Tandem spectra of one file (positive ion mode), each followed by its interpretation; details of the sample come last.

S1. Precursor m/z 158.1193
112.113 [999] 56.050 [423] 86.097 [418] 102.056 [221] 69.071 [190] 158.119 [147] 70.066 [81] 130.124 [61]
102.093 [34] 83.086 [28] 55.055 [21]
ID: Ion C8H16NO2+, likely [M+H]+ of C8H15NO2; structure open. Likely class: Carboxylic acids and derivatives. Estimated probability 0.87. RT = 6.8 min.
Annotated peaks: 158.119 precursor | 130.124 C7H16NO+ (CO lost) | 112.113 C7H14N+ (CH2O2 lost) | 102.056 C4H8NO2+ (C4H8 lost) | 86.097 C5H12N+ (C3H4O2 lost) | 70.066 C4H8N+ (C4H8O2 lost) | 69.071 C5H9+ (C3H7NO2 lost) | 56.050 C3H6N+
Structure candidates for C8H15NO2 [M+H]+, most likely first: 0.13 2-(ethenylamino)-4-methylpentanoic acid, C=CNC(CC(C)C)C(=O)O | 0.04 2-methyl-4-(2-methylpropyl)-1,3-oxazolidin-5-one, CC(C)CC1NC(C)OC1=O | 0.83 none of these

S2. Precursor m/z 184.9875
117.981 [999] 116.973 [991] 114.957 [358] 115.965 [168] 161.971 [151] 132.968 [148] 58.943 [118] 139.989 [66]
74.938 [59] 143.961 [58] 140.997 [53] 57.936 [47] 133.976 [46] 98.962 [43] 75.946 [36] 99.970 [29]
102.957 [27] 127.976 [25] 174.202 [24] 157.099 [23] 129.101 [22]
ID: Likely inorganic or metal-containing ion. Estimated probability 0.80. RT = 6.8 min

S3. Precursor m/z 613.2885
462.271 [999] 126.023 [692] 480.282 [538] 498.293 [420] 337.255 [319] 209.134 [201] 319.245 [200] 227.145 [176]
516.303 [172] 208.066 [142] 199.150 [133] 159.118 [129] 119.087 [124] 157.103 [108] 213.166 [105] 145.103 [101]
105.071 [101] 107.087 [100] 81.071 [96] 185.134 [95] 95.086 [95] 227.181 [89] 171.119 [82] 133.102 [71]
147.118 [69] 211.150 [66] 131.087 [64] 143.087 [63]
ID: [M+NH4]+ of C26H45NO10S2; a weak lead is 3-Sulfocholyltaurine, CC(CCC(=O)NCCS(=O)(=O)O)C1CCC2C3C(O)CC4CC(OS(=O)(=O)O)CCC4(C)C3CC(O)C12C or something close to it. Likely class: Steroids and steroid derivatives. Estimated probability 0.52. RT = 6.7 min.
Annotated peaks: 516.303 C26H46NO7S+ (H3NO3S lost) | 498.293 C23H48NO6S2+ | 227.181 C17H23+ | 227.145 C16H19O+ | 213.166 C16H21+ | 211.150 C16H19+ | 208.066 C7H14NO4S+ | 199.150 C15H19+ | 185.134 C14H17+ | 171.119 C13H15+ | 159.118 C12H15+ | 157.103 C12H13+ | 147.118 C11H15+ | 145.103 C11H13+ | 143.087 C11H11+ | 133.102 C10H13+ | 131.087 C10H11+ | 126.023 C2H8NO3S+ | 119.087 C9H11+ | 107.087 C8H11+ | 105.071 C8H9+ | 95.086 C7H11+ | 81.071 C6H9+
Structure candidates for C26H45NO10S2 [M+NH4]+, most likely first: 0.26 3-Sulfocholyltaurine, CC(CCC(=O)NCCS(=O)(=O)O)C1CCC2C3C(O)CC4CC(OS(=O)(=O)O)CCC4(C)C3CC(O)C12C | 0.16 CC(CCC(=O)NCCS(=O)(=O)O)C1CCC2C3C(OS(=O)(=O)O)CC4CC(O)CCC4(C)C3CC(O)C12C | 0.58 none of these

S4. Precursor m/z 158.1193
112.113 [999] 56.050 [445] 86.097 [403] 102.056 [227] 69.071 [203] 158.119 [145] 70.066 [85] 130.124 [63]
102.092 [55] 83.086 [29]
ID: Ion C8H16NO2+, likely [M+H]+ of C8H15NO2; structure open. Likely class: Carboxylic acids and derivatives. Estimated probability 0.87. RT = 6.7 min.
Annotated peaks: 158.119 precursor | 130.124 C7H16NO+ (CO lost) | 112.113 C7H14N+ (CH2O2 lost) | 102.092 C5H12NO+ (C3H4O lost) | 102.056 C4H8NO2+ (C4H8 lost) | 86.097 C5H12N+ (C3H4O2 lost) | 70.066 C4H8N+ (C4H8O2 lost) | 69.071 C5H9+ (C3H7NO2 lost) | 56.050 C3H6N+
Structure candidates for C8H15NO2 [M+H]+, most likely first: 0.13 2-(ethenylamino)-4-methylpentanoic acid, C=CNC(CC(C)C)C(=O)O | 0.04 2-methyl-4-(2-methylpropyl)-1,3-oxazolidin-5-one, CC(C)CC1NC(C)OC1=O | 0.83 none of these

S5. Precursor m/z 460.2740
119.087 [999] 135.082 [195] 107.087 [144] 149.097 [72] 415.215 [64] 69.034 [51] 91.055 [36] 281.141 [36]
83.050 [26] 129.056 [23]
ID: Ion formula probably C26H38NO6+. A better scan would help confirm this. Estimated probability 0.68. RT = 6.8 min.
Annotated peaks: 415.215 C24H31O6+ (C2H7N lost) | 149.097 C10H13O+ | 135.082 C9H11O+ | 119.087 C9H11+ | 107.087 C8H11+ | 69.034 C4H5O+

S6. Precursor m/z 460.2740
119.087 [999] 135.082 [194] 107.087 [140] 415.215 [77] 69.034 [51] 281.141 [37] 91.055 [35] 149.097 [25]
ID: Ion formula probably C26H38NO6+. A better scan would help confirm this. Estimated probability 0.70. RT = 6.7 min.
Annotated peaks: 415.215 C24H31O6+ (C2H7N lost) | 135.082 C9H11O+ | 119.087 C9H11+ | 107.087 C8H11+ | 69.034 C4H5O+

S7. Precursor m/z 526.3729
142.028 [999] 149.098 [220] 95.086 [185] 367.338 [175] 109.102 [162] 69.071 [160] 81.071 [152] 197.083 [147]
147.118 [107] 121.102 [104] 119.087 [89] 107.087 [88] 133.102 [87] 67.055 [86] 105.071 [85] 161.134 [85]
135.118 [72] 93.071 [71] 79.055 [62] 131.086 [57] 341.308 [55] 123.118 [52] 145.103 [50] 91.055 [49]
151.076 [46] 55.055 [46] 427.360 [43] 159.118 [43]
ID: Low-mass fragments fit 161.134 C12H17+, 147.118 C11H15+, 135.118 C10H15+, 133.102 C10H13+, 123.118 C9H15+, 121.102 C9H13+, 119.087 C9H11+, 109.102 C8H13+, 107.087 C8H11+, 105.071 C8H9+, 95.086 C7H11+, 93.071 C7H9+, 81.071 C6H9+, 79.055 C6H7+, 69.071 C5H9+, 67.055 C5H7+. RT = 6.8 min

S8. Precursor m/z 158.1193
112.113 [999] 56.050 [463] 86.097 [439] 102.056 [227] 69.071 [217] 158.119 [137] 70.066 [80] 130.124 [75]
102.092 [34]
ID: Ion C8H16NO2+, likely [M+H]+ of C8H15NO2; structure open. Likely class: Carboxylic acids and derivatives. Estimated probability 0.87. RT = 6.8 min.
Annotated peaks: 158.119 precursor | 130.124 C7H16NO+ (CO lost) | 112.113 C7H14N+ (CH2O2 lost) | 102.056 C4H8NO2+ (C4H8 lost) | 86.097 C5H12N+ (C3H4O2 lost) | 70.066 C4H8N+ (C4H8O2 lost) | 69.071 C5H9+ (C3H7NO2 lost) | 56.050 C3H6N+
Structure candidates for C8H15NO2 [M+H]+, most likely first: 0.13 2-(ethenylamino)-4-methylpentanoic acid, C=CNC(CC(C)C)C(=O)O | 0.04 2-methyl-4-(2-methylpropyl)-1,3-oxazolidin-5-one, CC(C)CC1NC(C)OC1=O | 0.83 none of these

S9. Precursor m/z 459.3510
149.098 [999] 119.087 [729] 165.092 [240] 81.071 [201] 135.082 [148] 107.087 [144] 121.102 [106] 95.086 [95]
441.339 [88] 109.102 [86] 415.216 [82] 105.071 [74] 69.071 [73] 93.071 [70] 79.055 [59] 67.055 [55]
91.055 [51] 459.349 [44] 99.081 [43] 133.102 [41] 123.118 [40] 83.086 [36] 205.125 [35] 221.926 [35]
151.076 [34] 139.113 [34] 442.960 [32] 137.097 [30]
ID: Ion formula probably C29H47O4+. Estimated probability 0.89. RT = 6.8 min.
Annotated peaks: 459.349 precursor | 441.339 C29H45O3+ (H2O lost) | 165.092 C10H13O2+ | 149.098 C10H13O+ | 135.082 C9H11O+ | 133.102 C10H13+ | 121.102 C9H13+ | 119.087 C9H11+ | 109.102 C8H13+ | 107.087 C8H11+ | 105.071 C8H9+ | 99.081 C6H11O+ | 95.086 C7H11+ | 93.071 C7H9+ | 91.055 C7H7+ | 81.071 C6H9+ | 79.055 C6H7+ | 69.071 C5H9+ | 67.055 C5H7+

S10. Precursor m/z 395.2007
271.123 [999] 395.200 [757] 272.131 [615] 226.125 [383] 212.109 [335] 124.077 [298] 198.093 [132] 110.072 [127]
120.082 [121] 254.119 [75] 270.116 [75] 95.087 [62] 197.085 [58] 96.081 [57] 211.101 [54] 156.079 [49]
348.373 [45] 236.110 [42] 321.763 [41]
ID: Ion C23H27N2O4+, likely [M+H]+ of C23H26N2O4; structure open. A better scan would help confirm this. Estimated probability 0.74. RT = 6.8 min.
Annotated peaks: 395.200 precursor | 272.131 C16H18NO3+ | 270.116 C16H16NO3+ | 254.119 C16H16NO2+ | 236.110 C16H14NO+ | 226.125 C15H16NO+ | 212.109 C14H14NO+ | 198.093 C13H12NO+ | 124.077 C7H10NO+ | 120.082 C8H10N+ | 96.081 C6H10N+ | 95.087 C7H11+

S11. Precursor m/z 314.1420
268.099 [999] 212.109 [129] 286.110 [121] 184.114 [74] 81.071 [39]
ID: Tentatively Coumarin 314, CCOC(=O)c1cc2cc3c4c(c2oc1=O)CCCN4CCC3 (C18H19NO4, [M+H]+). Likely class: Coumarins and derivatives. Estimated probability 0.52. RT = 6.7 min.
Annotated peaks: 286.110 C16H16NO4+ (C2H4 lost) | 268.099 C16H14NO3+ (C2H6O lost) | 212.109 C14H14NO+ | 184.114 C13H14N+
Structure candidates for C18H19NO4 [M+H]+, most likely first: 0.52 Coumarin 314, CCOC(=O)c1cc2cc3c4c(c2oc1=O)CCCN4CCC3 | 0.48 none of these

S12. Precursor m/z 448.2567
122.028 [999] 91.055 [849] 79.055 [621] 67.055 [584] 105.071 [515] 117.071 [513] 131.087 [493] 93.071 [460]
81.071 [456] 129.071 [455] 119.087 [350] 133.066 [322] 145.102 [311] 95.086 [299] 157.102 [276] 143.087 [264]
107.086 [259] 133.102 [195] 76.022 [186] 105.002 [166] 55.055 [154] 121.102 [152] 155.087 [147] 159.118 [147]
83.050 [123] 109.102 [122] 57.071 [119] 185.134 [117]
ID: Ion formula probably C25H38NO4S+. Estimated probability 0.53. RT = 6.8 min.
Annotated peaks: 185.134 C14H17+ | 159.118 C12H15+ | 157.102 C12H13+ | 155.087 C12H11+ | 145.102 C11H13+ | 143.087 C11H11+ | 133.102 C10H13+ | 133.066 C9H9O+ | 131.087 C10H11+ | 129.071 C10H9+ | 122.028 C3H8NO2S+ | 121.102 C9H13+ | 119.087 C9H11+ | 117.071 C9H9+ | 109.102 C8H13+ | 107.086 C8H11+ | 105.071 C8H9+ | 105.002 C3H5O2S+ | 95.086 C7H11+ | 93.071 C7H9+ | 91.055 C7H7+ | 83.050 C5H7O+ | 81.071 C6H9+ | 79.055 C6H7+ | 76.022 C2H6NS+ | 67.055 C5H7+ | 57.071 C4H9+ | 55.055 C4H7+

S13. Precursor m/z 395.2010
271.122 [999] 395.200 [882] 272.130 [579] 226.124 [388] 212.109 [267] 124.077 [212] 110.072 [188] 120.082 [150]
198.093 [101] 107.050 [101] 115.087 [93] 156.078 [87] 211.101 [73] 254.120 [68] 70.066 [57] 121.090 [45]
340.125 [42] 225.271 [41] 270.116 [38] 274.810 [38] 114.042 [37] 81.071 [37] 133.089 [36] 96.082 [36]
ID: Ion C23H27N2O4+, likely [M+H]+ of C23H26N2O4; structure open. A better scan would help confirm this. Estimated probability 0.74. RT = 6.8 min.
Annotated peaks: 395.200 precursor | 272.130 C16H18NO3+ | 254.120 C16H16NO2+ | 226.124 C15H16NO+ | 212.109 C14H14NO+ | 198.093 C13H12NO+ | 124.077 C7H10NO+ | 120.082 C8H10N+ | 115.087 C5H11N2O+ | 107.050 C7H7O+ | 70.066 C4H8N+

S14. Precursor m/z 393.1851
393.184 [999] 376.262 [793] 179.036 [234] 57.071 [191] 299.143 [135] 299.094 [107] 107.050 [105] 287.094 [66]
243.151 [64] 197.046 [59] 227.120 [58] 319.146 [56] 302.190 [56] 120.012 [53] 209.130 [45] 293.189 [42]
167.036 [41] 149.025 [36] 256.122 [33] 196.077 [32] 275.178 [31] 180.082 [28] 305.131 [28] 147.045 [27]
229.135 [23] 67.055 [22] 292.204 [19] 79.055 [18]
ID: Ion formula probably C23H25N2O4+. A better scan would help confirm this. RT = 6.7 min

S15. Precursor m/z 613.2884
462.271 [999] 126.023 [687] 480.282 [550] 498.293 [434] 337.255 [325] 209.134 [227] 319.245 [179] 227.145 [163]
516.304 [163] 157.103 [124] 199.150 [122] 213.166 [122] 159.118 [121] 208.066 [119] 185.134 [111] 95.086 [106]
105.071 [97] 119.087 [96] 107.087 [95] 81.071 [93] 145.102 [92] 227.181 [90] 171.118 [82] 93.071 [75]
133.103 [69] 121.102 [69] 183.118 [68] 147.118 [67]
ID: [M+NH4]+ of C26H45NO10S2; a weak lead is 3-Sulfocholyltaurine, CC(CCC(=O)NCCS(=O)(=O)O)C1CCC2C3C(O)CC4CC(OS(=O)(=O)O)CCC4(C)C3CC(O)C12C or something close to it. Likely class: Steroids and steroid derivatives. Estimated probability 0.52. RT = 6.8 min.
Annotated peaks: 516.304 C26H46NO7S+ (H3NO3S lost) | 498.293 C23H48NO6S2+ | 227.181 C17H23+ | 227.145 C16H19O+ | 213.166 C16H21+ | 208.066 C7H14NO4S+ | 199.150 C15H19+ | 185.134 C14H17+ | 183.118 C14H15+ | 171.118 C13H15+ | 159.118 C12H15+ | 157.103 C12H13+ | 147.118 C11H15+ | 145.102 C11H13+ | 133.103 C10H13+ | 126.023 C2H8NO3S+ | 121.102 C9H13+ | 119.087 C9H11+ | 107.087 C8H11+ | 105.071 C8H9+ | 95.086 C7H11+ | 93.071 C7H9+ | 81.071 C6H9+
Structure candidates for C26H45NO10S2 [M+NH4]+, most likely first: 0.26 3-Sulfocholyltaurine, CC(CCC(=O)NCCS(=O)(=O)O)C1CCC2C3C(O)CC4CC(OS(=O)(=O)O)CCC4(C)C3CC(O)C12C | 0.16 CC(CCC(=O)NCCS(=O)(=O)O)C1CCC2C3C(OS(=O)(=O)O)CC4CC(O)CCC4(C)C3CC(O)C12C | 0.58 none of these

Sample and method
Species: Mus musculus
MS platform: Q Exactive
Study: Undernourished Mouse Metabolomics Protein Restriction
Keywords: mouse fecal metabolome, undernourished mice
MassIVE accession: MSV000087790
